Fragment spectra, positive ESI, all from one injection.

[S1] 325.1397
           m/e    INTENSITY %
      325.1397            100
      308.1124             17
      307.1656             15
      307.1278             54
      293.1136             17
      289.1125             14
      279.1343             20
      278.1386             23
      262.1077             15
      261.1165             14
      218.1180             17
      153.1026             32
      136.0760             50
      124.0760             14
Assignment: The ion is C15H21N2O6+. (p = 0.99). Retention 3.1 min.
Annotated peaks: 124.0760 = C7H10NO+ | 136.0760 = C8H10NO+ (loss of C7H11NO5) | 153.1026 = C8H13N2O+ (loss of C7H8O5) | 218.1180 = C13H16NO2+ (loss of C2H5NO4) | 262.1077 = C14H16NO4+ (loss of CH5NO2) | 279.1343 = C14H19N2O4+ (loss of CH2O2) | 293.1136 = C14H17N2O5+ (loss of CH4O) | 308.1124 = C15H18NO6+ (loss of NH3) | 325.1397 = C15H21N2O6+ (precursor)

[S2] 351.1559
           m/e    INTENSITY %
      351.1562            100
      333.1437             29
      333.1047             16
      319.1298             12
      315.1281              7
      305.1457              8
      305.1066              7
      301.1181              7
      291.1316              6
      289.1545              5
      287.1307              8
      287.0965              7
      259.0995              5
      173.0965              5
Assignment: Ion formula probably C17H23N2O6+. Retention 3.2 min.

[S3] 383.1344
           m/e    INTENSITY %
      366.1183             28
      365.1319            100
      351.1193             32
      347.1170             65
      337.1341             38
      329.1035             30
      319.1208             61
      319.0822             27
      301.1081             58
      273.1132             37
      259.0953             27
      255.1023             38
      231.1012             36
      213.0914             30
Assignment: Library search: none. No confident formula. Neutral losses: 3 H2O to 329.1035. Retention 3.1 min.

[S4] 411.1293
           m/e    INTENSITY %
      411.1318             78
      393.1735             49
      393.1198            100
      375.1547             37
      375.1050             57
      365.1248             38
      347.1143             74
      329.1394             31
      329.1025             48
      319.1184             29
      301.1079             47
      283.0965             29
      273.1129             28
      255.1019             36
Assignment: Likely calcium adduct ion: CaC16H28O8Na+. (p = 0.57). Retention 3.4 min.

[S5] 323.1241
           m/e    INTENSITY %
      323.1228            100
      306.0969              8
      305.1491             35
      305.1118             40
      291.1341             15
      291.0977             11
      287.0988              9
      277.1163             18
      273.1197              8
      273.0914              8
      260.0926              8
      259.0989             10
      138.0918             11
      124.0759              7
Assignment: Ion formula probably C15H19N2O6+. Retention 3.2 min.

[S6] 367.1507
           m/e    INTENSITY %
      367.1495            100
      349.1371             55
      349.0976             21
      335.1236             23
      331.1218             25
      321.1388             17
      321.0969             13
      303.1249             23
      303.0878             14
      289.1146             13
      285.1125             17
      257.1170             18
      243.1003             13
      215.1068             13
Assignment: Ion formula probably C17H23N2O7+. This spectrum alone may not be enough to confirm it. Retention 3.3 min.

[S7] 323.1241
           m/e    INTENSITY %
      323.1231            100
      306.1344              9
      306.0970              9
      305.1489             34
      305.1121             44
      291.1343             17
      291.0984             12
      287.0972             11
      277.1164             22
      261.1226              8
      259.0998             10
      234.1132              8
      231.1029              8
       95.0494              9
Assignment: Ion formula probably C15H19N2O6+. Retention 3.1 min.

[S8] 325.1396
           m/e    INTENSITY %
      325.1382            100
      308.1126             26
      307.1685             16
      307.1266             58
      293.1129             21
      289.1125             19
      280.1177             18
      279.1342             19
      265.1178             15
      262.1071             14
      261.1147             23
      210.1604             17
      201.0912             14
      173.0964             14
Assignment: The ion is C15H21N2O6+. (p = 1.00). Retention 3.5 min.
Annotated peaks: 173.0964 = C12H13O+ (loss of C3H8N2O5) | 201.0912 = C13H13O2+ (loss of C2H8N2O4) | 262.1071 = C14H16NO4+ (loss of CH5NO2) | 265.1178 = C13H17N2O4+ (loss of C2H4O2) | 279.1342 = C14H19N2O4+ (loss of CH2O2) | 280.1177 = C14H18NO5+ (loss of CH3NO) | 293.1129 = C14H17N2O5+ (loss of CH4O) | 308.1126 = C15H18NO6+ (loss of NH3) | 325.1382 = C15H21N2O6+ (precursor)

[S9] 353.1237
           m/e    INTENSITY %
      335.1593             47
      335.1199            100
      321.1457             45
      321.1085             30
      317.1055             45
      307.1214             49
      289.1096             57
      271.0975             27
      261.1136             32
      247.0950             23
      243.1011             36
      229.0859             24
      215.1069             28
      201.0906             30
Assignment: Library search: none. No confident formula. Retention 3.5 min.

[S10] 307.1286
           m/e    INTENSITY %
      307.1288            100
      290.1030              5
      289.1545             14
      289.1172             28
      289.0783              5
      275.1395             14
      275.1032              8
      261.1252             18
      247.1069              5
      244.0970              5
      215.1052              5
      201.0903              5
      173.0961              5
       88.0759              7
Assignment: Ion formula probably C15H19N2O5+. Retention 3.3 min.

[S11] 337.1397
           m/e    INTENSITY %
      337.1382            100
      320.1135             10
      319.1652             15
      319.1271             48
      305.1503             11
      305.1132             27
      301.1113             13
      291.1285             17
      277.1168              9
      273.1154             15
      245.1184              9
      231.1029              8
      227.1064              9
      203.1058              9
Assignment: Ion formula probably C16H21N2O6+. (p = 0.90). Retention 3.5 min.
Annotated peaks: 227.1064 = C15H15O2+ (loss of CH6N2O4) | 245.1184 = C15H17O3+ (loss of CH4N2O3) | 305.1132 = C15H17N2O5+ (loss of CH4O) | 320.1135 = C16H18NO6+ (loss of NH3) | 337.1382 = C16H21N2O6+ (precursor)

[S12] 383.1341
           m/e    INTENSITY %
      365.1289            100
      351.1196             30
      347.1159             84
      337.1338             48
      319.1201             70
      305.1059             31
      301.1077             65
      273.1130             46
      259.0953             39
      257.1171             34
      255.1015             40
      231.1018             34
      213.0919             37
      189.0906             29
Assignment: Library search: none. No confident formula. Retention 3.3 min.

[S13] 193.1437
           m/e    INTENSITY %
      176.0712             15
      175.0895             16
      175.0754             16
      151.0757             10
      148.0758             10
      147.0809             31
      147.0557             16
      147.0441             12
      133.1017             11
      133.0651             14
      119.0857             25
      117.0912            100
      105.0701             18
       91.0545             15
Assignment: C9H21O4+; most likely C9H20O4 as [M+H]+. No structure assigned. Retention 3.5 min.

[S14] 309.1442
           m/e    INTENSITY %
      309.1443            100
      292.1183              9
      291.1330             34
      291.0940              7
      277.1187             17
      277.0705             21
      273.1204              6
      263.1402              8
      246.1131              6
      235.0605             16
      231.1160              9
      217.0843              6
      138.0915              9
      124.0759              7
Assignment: The ion is C15H21N2O5+. (p = 0.99). Retention 3.4 min.
Annotated peaks: 124.0759 = C7H10NO+ (loss of C8H11NO4) | 138.0915 = C8H12NO+ (loss of C7H9NO4) | 235.0605 = C12H11O5+ (loss of C3H10N2) | 246.1131 = C14H16NO3+ (loss of CH5NO2) | 263.1402 = C14H19N2O3+ (loss of CH2O2) | 277.1187 = C14H17N2O4+ (loss of CH4O) | 292.1183 = C15H18NO5+ (loss of NH3) | 309.1443 = C15H21N2O5+ (precursor)

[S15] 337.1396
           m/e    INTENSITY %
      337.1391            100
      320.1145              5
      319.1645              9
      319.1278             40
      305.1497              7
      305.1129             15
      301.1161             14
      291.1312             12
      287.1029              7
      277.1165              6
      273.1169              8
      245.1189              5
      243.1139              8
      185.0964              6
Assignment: Ion formula probably C16H21N2O6+. Retention 3.2 min.

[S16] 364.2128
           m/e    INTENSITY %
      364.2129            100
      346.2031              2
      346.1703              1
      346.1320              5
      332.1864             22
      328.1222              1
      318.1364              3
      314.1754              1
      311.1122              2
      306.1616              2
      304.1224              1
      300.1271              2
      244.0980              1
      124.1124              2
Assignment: Ion formula probably C20H30NO5+. (p = 0.79). Retention 3.4 min.
Annotated peaks: 124.1124 = C8H14N+ | 314.1754 = C19H24NO3+ (loss of CH6O2) | 332.1864 = C19H26NO4+ (loss of CH4O) | 346.2031 = C20H28NO4+ (loss of H2O) | 364.2129 = C20H30NO5+ (precursor)

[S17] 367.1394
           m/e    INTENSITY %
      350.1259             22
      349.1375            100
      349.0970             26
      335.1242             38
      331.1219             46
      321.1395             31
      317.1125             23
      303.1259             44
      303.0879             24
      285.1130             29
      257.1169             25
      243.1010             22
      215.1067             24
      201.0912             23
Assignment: The ion is C18H23O8+. This scan alone may not settle the call. Retention 3.3 min.

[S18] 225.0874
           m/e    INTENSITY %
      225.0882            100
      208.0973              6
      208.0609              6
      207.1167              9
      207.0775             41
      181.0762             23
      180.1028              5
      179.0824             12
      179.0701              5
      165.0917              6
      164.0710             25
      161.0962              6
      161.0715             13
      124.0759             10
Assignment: C10H13N2O4+; most likely C10H12N2O4 as [M+H]+. No structure assigned. (p = 0.77). Retention 3.2 min.
Annotated peaks: 124.0759 = C7H10NO+ (loss of C3H3NO3) | 161.0715 = C9H9N2O+ (loss of CH2O2 + H2O) | 164.0710 = C9H10NO2+ (loss of CH3NO2) | 179.0824 = C9H11N2O2+ (loss of CH2O2) | 207.0775 = C10H11N2O3+ (loss of H2O) | 208.0609 = C10H10NO4+ (loss of NH3) | 225.0882 = C10H13N2O4+ (precursor)

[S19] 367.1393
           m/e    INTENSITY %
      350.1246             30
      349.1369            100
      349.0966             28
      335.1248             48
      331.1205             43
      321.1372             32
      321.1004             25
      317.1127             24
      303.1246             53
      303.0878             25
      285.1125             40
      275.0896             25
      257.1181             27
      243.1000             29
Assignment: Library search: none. No confident formula. Neutral losses: CH2O2 + H2O to 303.1246. Retention 3.4 min.

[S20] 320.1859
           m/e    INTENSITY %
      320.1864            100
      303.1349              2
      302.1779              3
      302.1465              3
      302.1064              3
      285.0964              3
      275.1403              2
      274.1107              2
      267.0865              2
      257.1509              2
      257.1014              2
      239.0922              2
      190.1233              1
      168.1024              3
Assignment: Ion formula probably C18H26NO4+. Retention 3.1 min.

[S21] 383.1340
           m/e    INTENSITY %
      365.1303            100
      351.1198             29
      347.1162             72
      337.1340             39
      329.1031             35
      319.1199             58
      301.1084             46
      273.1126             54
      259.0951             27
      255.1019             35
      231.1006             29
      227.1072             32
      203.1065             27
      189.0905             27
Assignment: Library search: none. No confident formula. Neutral losses: 3 H2O to 329.1031. Retention 3.2 min.

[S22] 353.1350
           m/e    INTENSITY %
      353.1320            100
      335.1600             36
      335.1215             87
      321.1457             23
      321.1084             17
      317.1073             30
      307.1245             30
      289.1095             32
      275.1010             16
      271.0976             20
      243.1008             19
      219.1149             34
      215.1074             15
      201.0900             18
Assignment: Ion formula probably C16H21N2O7+. Retention 3.2 min.

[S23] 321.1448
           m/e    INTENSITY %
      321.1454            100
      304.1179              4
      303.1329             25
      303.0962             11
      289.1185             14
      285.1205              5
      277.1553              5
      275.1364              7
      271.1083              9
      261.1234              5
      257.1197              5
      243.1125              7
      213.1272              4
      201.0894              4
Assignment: The ion is C16H21N2O5+. (p = 0.95). Retention 3.4 min.
Annotated peaks: 213.1272 = C15H17O+ (loss of CH4N2O4) | 243.1125 = C14H15N2O2+ (loss of C2H6O3) | 261.1234 = C14H17N2O3+ (loss of C2H4O2) | 271.1083 = C15H15N2O3+ (loss of CH6O2) | 277.1553 = C15H21N2O3+ (loss of CO2) | 289.1185 = C15H17N2O4+ (loss of CH4O) | 304.1179 = C16H18NO5+ (loss of NH3) | 321.1454 = C16H21N2O5+ (precursor)

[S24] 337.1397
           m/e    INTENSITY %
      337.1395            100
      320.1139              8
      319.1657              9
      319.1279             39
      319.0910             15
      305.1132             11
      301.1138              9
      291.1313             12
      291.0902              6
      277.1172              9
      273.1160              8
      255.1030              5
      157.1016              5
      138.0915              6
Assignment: Ion formula probably C16H21N2O6+. Retention 3.1 min.

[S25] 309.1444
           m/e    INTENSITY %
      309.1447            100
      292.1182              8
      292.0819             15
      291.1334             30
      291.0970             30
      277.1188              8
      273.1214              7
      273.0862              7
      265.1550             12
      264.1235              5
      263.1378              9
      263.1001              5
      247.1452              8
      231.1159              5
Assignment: Ion formula probably C15H21N2O5+. This scan alone may not settle the call. (p = 0.87). Retention 3.1 min.
Annotated peaks: 247.1452 = C14H19N2O2+ (loss of CH2O3) | 264.1235 = C14H18NO4+ (loss of CH3NO) | 265.1550 = C14H21N2O3+ (loss of CO2) | 277.1188 = C14H17N2O4+ (loss of CH4O) | 291.1334 = C15H19N2O4+ (loss of H2O) | 292.1182 = C15H18NO5+ (loss of NH3) | 309.1447 = C15H21N2O5+ (precursor)

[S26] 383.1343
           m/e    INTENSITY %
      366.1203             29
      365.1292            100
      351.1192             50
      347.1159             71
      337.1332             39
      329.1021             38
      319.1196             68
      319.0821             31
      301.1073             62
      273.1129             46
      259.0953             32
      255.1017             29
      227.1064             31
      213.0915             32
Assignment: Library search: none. No confident formula. Neutral losses: 3 H2O to 329.1021, CH2O2 + H2O to 319.1196. Retention 3.4 min.

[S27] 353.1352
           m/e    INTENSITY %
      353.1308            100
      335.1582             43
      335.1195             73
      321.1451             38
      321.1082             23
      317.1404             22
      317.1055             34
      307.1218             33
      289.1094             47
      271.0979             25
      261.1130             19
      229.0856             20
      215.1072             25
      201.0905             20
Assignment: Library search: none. No confident formula. Neutral losses: CH4O to 321.1082. Retention 3.5 min.

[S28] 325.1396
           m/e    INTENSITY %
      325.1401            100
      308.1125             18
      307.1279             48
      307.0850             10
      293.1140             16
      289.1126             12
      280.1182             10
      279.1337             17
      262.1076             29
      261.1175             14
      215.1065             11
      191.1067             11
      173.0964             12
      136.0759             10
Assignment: The ion is C15H21N2O6+. (p = 0.99). Retention 3.2 min.
Annotated peaks: 136.0759 = C8H10NO+ (loss of C7H11NO5) | 173.0964 = C12H13O+ (loss of C3H8N2O5) | 191.1067 = C12H15O2+ (loss of C3H6N2O4) | 215.1065 = C14H15O2+ (loss of CH6N2O4) | 262.1076 = C14H16NO4+ (loss of CH5NO2) | 279.1337 = C14H19N2O4+ (loss of CH2O2) | 280.1182 = C14H18NO5+ (loss of CH3NO) | 293.1140 = C14H17N2O5+ (loss of CH4O) | 308.1125 = C15H18NO6+ (loss of NH3) | 325.1401 = C15H21N2O6+ (precursor)

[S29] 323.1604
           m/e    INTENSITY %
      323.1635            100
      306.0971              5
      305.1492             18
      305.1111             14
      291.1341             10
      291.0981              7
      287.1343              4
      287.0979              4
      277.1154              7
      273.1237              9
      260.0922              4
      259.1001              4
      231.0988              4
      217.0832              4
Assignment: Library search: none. No confident formula. Neutral losses: H2O to 305.1492, CH4O to 291.1341. Retention 3.4 min.

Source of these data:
Source given for the study: environmental samples
MS platform: Q-Exactive
Study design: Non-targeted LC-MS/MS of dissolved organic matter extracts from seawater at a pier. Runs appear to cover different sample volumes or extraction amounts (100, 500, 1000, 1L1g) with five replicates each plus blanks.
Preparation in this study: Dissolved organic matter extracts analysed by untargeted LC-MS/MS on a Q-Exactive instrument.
Method: Q-Exactive LC-MS/MS
Material: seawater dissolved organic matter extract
Data set: DOM Scripps Pier - 02162016
